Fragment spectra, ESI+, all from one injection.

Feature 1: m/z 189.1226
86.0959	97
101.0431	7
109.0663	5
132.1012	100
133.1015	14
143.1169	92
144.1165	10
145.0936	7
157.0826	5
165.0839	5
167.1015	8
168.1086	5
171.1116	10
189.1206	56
Losses from the precursor: H2O to 171.1116, CH2O2 to 143.1169. Ranked ion formulas (unconfirmed): C8H17N2O3+ (score 0.91, explains 52%). If right, neutral C8H16N2O3, [M+H]+. Under C8H17N2O3+: main product ions: 171.1116 C8H15N2O2+, 143.1169 C7H15N2O+, 132.1012 C6H14NO2+, 86.0959 C5H12N+. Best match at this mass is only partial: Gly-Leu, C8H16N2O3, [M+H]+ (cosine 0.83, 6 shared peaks). Retention 0.6 min.

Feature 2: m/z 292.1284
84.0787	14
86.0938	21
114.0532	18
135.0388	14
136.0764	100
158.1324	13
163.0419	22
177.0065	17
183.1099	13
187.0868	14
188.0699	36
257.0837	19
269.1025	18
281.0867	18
Ion formula probably C14H18N3O4+. Retention 1.3 min.

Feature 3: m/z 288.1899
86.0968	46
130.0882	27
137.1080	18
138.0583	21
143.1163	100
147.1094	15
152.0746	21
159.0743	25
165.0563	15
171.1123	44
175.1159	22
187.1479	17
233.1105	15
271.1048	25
Ion formula probably C13H26N3O4+. This scan alone may not settle the call. Much of the strong signal is not assigned to this ion. Retention 0.9 min.

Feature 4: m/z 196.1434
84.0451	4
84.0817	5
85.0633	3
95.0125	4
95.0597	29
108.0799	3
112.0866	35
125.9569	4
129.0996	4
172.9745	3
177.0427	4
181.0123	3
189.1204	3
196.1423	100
Likely formula C10H17N3O ([M+H]+, ion C10H18N3O+). Estimated probability 0.86. Retention 0.7 min.
Ranked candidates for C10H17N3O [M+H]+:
N-[2-(1H-imidazol-4-yl)ethyl]-3-methylbutanamide, CC(C)CC(=O)NCCc1c[nH]cn1 (0.14)
histamine-C5:0, CCCCC(=O)NCCc1ncc[nH]1 (0.04)
N-[2-(1H-imidazol-5-yl)ethyl]pentanamide, CCCCC(=O)NCCc1cnc[nH]1 (in silico) (0.03)
none of these (0.79)
Peak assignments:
m/z 196.1423 precursor
m/z 112.0866 C5H10N3+ (loss of C5H8O)
m/z 108.0799 C7H10N+ (loss of C3H8N2O)
m/z 95.0597 C5H7N2+
m/z 84.0451 C4H6NO+

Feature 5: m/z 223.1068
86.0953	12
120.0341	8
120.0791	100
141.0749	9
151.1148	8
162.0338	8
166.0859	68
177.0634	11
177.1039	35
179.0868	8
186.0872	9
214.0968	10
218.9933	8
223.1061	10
Ion formula C11H15N2O3+; adduct and structure open. Retention 0.8 min.

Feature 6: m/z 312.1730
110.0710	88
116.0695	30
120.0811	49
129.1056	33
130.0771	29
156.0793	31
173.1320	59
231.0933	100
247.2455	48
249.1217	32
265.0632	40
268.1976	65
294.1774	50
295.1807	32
Small ions: 173.1320 C13H17+, 120.0811 C8H10N+, 116.0695 C5H10NO2+. Often a marker: 120.0811 (phenylalanine immonium); isomers are possible. No formula scored well. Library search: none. Retention 1.0 min.

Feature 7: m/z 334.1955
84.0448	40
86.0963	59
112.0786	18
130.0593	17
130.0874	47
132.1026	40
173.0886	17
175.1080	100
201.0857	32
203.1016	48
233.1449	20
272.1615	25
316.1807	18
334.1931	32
Small ions: 132.1026 C6H14NO2+, 86.0963 C5H12N+, 84.0448 C4H6NO+. Often a marker: 86.0963 (leucine or isoleucine immonium), 84.0448 (glutamate or glutamine fragment); isomers are possible. No formula scored well. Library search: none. Retention 1.1 min.

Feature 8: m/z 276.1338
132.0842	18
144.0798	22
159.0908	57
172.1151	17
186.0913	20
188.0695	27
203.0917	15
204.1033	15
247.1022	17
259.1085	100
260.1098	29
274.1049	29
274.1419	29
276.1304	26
Likely formula C14H17N3O3 ([M+H]+, ion C14H18N3O3+). Retention 1.1 min.

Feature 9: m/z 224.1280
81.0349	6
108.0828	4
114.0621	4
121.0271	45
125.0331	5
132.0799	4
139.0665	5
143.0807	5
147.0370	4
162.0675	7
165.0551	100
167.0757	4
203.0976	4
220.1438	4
Ion formula probably C12H18NO3+. Estimated probability 0.88. Retention 0.7 min.
Peak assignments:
m/z 165.0551 C9H9O3+ (loss of C3H9N)
m/z 121.0271 C7H5O2+

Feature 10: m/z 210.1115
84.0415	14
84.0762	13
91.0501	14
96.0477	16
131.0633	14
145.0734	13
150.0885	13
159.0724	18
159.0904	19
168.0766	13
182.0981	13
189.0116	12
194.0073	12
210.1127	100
Ion formula probably C11H16NO3+. Retention 1.2 min.

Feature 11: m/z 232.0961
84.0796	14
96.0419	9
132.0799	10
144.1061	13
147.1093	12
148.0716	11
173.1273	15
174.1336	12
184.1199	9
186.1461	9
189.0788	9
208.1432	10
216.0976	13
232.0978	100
Ion formula probably C13H14NO3+. This spectrum alone may not be enough to confirm it. Retention 1.4 min.

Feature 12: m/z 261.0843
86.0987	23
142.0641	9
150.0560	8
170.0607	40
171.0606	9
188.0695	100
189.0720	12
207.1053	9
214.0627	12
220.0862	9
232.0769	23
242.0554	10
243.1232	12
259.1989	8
Small ions: 142.0641 C10H8N+. No formula scored well. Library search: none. Retention 1.3 min.

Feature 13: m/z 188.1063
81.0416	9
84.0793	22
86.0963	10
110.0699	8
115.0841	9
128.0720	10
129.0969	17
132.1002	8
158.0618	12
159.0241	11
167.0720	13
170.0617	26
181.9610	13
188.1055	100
Ion formula probably C12H14NO+. Retention 1.6 min.

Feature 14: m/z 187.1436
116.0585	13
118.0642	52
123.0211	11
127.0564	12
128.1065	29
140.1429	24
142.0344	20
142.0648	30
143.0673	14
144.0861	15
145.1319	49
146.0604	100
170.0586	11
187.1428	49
Likely formula C9H18N2O2 ([M+H]+, ion C9H19N2O2+). Much of the strong signal is not assigned to this ion. Retention 0.8 min.

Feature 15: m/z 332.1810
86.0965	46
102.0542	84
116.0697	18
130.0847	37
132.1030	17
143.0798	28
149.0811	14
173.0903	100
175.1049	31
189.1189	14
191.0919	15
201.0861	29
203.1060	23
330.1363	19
Ion formula probably C14H26N3O6+. Estimated probability 0.81. Retention 1.0 min.
Ranked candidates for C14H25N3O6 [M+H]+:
Ala-Glu-Ile, CCC(C)C(NC(=O)C(CCC(=O)O)NC(=O)C(C)N)C(=O)O (0.14)
Glu-Ala-Leu, CC(C)CC(NC(=O)C(C)NC(=O)C(N)CCC(=O)O)C(=O)O (0.13)
Glu-Ala-Ile, CCC(C)C(NC(=O)C(C)NC(=O)C(N)CCC(=O)O)C(=O)O (0.06)
Ile-Glu-Ala, CCC(C)C(N)C(=O)NC(CCC(=O)O)C(=O)NC(C)C(=O)O (0.06)
none of these (0.61)
Peak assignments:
m/z 203.1060 C13H15O2+
m/z 201.0861 C8H13N2O4+
m/z 191.0919 C8H15O5+
m/z 173.0903 C7H13N2O3+
m/z 149.0811 C6H13O4+
m/z 130.0847 C6H12NO2+
m/z 116.0697 C5H10NO2+
m/z 102.0542 C4H8NO2+
m/z 86.0965 C5H12N+

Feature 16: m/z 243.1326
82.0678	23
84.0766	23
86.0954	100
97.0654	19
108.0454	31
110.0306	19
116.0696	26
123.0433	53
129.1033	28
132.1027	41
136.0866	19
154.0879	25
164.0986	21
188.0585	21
Ion formula probably C11H19N2O4+. This scan alone may not settle the call. Retention 0.7 min.

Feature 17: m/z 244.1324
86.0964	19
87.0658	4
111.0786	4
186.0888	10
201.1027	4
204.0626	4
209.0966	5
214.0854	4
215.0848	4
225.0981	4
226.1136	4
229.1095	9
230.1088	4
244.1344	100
Ion formula probably C15H18NO2+. Retention 1.5 min.

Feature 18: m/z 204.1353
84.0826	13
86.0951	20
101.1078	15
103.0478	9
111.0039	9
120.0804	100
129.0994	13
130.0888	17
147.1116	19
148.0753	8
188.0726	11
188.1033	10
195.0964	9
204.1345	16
Small ions: 101.1078 C5H13N2+, 86.0951 C5H12N+. Often a marker: 86.0951 (leucine or isoleucine immonium); isomers are possible. No formula scored well. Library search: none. Retention 0.8 min.

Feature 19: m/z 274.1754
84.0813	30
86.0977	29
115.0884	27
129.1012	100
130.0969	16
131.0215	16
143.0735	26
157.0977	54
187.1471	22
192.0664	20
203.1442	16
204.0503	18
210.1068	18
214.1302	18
Small ions: 84.0813 C5H10N+. Often a marker: 84.0813 (lysine or pipecolate immonium); isomers are possible. Ranked ion formulas (unconfirmed): C12H24N3O4+ (score 0.09, explains 50%). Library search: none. Retention 0.8 min.

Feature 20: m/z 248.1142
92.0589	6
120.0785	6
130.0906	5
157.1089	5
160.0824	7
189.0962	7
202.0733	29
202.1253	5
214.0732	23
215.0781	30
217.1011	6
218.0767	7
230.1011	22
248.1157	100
Losses from the precursor: C2H6O to 202.0733. No formula scored well. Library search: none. Retention 0.9 min.

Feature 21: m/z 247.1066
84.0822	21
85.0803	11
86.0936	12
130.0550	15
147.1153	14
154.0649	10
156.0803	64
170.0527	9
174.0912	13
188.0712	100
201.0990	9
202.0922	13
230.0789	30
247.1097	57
Losses from the precursor: NH3 to 230.0789. Ranked ion formulas (unconfirmed): C13H15N2O3+ (score 0.91, explains 54%). If right, neutral C13H14N2O3, [M+H]+. Under C13H15N2O3+: fragments: 230.0789 C13H12NO3+, 188.0712 C11H10NO2+, 174.0912 C11H12NO+, 156.0803 C11H10N+, 154.0649 C11H8N+, 147.1153 C11H15+. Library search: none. Retention 1.3 min.

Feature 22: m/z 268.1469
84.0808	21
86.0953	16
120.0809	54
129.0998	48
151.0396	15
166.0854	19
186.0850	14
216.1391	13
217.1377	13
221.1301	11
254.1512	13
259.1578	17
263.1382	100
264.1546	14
Small ions: 120.0809 C8H10N+, 86.0953 C5H12N+, 84.0808 C5H10N+. Often a marker: 120.0809 (phenylalanine immonium), 86.0953 (leucine or isoleucine immonium), 84.0808 (lysine or pipecolate immonium); isomers are possible. No formula scored well. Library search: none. Retention 1.1 min.

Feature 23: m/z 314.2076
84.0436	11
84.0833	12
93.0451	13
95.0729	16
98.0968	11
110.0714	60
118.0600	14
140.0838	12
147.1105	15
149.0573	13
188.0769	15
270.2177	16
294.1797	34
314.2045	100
Ion formula probably C15H28N3O4+. This scan alone may not settle the call. Retention 1.1 min.

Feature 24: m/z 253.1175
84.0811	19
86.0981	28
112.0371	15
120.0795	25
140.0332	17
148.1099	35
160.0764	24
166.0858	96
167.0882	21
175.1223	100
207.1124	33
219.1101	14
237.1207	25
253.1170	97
Ion formula probably C12H17N2O4+. Estimated probability 0.57. Retention 0.7 min.
Peak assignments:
m/z 253.1170 precursor
m/z 207.1124 C11H15N2O2+ (loss of CH2O2)
m/z 175.1223 C11H15N2+ (loss of CH2O4)
m/z 166.0858 C9H12NO2+ (loss of C3H5NO2)
m/z 160.0764 C10H10NO+ (loss of C2H7NO3)
m/z 140.0332 C6H6NO3+
m/z 120.0795 C8H10N+
m/z 84.0811 C5H10N+

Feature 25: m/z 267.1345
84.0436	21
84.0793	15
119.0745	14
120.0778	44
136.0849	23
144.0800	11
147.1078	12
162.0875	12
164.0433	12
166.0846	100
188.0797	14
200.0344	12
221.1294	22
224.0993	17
Losses from the precursor: CH2O2 to 221.1294. Ranked ion formulas (unconfirmed): C13H19N2O4+ (score 0.86, explains 66%). If right, neutral C13H18N2O4, [M+H]+. Under C13H19N2O4+: fragment formulas: 221.1294 C12H17N2O2+, 166.0846 C9H12NO2+, 144.0800 C10H10N+, 84.0793 C5H10N+, 84.0436 C4H6NO+. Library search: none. Retention 0.9 min.

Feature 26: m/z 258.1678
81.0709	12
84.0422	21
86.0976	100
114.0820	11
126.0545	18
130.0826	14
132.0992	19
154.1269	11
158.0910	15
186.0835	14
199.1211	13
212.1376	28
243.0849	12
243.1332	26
Ion formula probably C13H24NO4+. This scan alone may not settle the call. Retention 0.7 min.

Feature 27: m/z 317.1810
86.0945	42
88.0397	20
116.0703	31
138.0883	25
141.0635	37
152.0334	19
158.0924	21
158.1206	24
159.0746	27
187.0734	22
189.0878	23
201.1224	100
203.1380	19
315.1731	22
Ion formula probably C13H25N4O5+. This spectrum alone may not be enough to confirm it. Estimated probability 0.59. Retention 0.7 min.
Ranked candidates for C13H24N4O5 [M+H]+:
Gln-Ala-Val, CC(NC(=O)C(N)CCC(N)=O)C(=O)NC(C(=O)O)C(C)C (0.30)
none of these (0.70)
Peak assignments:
m/z 203.1380 C9H19N2O3+
m/z 201.1224 C9H17N2O3+
m/z 189.0878 C10H11N3O+•
m/z 187.0734 C10H9N3O+•
m/z 158.0924 C6H12N3O2+
m/z 152.0334 C7H6NO3+
m/z 116.0703 C5H10NO2+
m/z 88.0397 C3H6NO2+

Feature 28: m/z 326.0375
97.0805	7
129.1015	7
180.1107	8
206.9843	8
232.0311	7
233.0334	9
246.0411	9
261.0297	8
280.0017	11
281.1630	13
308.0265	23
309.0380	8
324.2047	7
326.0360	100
[M+H]+ of C11H11N5O3S2, probably Urothion, CSc1c(C(O)CO)sc2nc3nc(N)[nH]c(=O)c3nc12. Retention 1.4 min.

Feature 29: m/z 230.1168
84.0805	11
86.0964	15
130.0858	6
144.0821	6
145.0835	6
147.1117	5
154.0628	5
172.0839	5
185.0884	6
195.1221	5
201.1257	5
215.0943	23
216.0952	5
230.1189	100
Ranked ion formulas (unconfirmed): C14H16NO2+ (score 0.57, explains 38%). If right, neutral C14H15NO2, [M+H]+. Under C14H16NO2+: assigned ions: 130.0858 C6H12NO2+, 84.0805 C5H10N+. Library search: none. Retention 0.6 min.

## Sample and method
Species: Homo sapiens
Mass spectrometer: maXis
Clinical group: healthy
Material: feces
Method: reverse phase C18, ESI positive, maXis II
Extract: methanol-water (1:1)
Dataset: twin study
MassIVE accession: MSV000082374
